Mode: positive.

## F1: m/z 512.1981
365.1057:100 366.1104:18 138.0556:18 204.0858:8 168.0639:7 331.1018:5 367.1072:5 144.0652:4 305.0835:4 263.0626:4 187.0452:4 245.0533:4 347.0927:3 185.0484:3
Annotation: The ion is C20H34NO14+. This scan alone may not settle the call. Observed at 0.2 min.

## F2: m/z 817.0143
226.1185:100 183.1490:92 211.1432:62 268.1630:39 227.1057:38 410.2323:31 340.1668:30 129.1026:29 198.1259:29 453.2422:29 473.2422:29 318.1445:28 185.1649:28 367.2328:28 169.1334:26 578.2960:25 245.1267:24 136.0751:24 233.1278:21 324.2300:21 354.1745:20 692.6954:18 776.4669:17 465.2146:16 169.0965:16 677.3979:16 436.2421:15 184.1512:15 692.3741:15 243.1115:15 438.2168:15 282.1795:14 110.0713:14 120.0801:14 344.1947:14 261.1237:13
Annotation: Fragments with one fitting formula: 129.1026 C6H13N2O+, 120.0801 C8H10N+, 110.0713 C5H8N3+. Observed at 4.6 min.

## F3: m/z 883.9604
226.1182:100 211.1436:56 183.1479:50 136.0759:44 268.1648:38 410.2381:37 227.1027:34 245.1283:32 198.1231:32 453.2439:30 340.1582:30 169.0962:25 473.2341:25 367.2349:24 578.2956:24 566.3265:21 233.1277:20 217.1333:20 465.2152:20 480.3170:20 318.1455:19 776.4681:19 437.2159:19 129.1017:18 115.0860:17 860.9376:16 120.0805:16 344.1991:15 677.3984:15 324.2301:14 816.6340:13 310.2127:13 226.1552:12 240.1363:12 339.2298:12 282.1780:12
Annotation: Fragments with one fitting formula: 136.0759 C8H10NO+, 120.0805 C8H10N+, 115.0860 C5H11N2O+. Observed at 4.7 min.

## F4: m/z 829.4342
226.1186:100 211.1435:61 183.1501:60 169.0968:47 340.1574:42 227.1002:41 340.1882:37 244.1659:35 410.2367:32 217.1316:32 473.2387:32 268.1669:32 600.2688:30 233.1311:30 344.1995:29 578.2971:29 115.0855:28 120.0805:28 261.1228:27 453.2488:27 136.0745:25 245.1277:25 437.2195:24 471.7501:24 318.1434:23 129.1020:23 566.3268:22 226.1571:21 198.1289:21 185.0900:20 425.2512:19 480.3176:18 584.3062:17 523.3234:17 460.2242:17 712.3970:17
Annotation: Fragments with one fitting formula: 120.0805 C8H10N+. Observed at 4.9 min.

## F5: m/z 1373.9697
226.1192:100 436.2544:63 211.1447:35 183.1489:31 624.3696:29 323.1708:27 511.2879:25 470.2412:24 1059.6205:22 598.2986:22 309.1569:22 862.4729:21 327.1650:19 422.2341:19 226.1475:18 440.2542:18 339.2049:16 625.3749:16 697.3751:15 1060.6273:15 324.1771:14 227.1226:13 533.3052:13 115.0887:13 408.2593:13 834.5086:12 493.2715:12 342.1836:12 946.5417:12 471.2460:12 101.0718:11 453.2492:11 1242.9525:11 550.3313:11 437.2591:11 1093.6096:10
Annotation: Fragments with one fitting formula: 101.0718 C4H9N2O+. Observed at 4.9 min.

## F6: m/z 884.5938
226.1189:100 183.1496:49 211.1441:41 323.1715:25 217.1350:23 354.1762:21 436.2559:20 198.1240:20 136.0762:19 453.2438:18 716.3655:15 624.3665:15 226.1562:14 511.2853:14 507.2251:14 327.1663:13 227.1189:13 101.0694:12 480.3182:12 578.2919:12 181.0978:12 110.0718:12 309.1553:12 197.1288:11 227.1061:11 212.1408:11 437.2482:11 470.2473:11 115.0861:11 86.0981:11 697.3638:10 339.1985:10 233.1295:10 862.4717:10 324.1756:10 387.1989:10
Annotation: Fragments with one fitting formula: 136.0762 C8H10NO+, 115.0861 C5H11N2O+. Observed at 4.9 min.

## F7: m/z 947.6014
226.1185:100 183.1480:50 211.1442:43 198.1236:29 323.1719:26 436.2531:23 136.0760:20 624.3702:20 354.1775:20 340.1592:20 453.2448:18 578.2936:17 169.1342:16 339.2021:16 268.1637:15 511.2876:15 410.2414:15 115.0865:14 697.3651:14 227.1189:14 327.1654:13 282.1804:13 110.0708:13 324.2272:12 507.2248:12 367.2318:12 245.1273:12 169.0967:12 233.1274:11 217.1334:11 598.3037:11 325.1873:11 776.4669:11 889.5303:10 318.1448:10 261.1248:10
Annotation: Fragments with one fitting formula: 169.1342 C9H17N2O+, 136.0760 C8H10NO+, 115.0865 C5H11N2O+, 110.0708 C5H8N3+. Observed at 5.0 min.

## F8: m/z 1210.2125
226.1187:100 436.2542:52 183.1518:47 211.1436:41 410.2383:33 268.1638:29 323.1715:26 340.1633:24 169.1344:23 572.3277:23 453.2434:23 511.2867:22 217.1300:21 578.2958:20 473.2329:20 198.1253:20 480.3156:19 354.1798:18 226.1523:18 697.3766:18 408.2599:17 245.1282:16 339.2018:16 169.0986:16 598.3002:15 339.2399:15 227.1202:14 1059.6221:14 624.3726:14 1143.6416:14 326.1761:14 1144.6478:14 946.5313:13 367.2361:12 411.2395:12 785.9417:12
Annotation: Fragments with one fitting formula: 169.1344 C9H17N2O+. Observed at 5.0 min.

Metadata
Sample origin: Homo sapiens
Mass spectrometer: maXis
This injection: material: breast milk; extract: methanol-water (4:1); clinical group: healthy; method: positive ESI, C18 RP-UPLC, maXis Impact, 5 uL injection
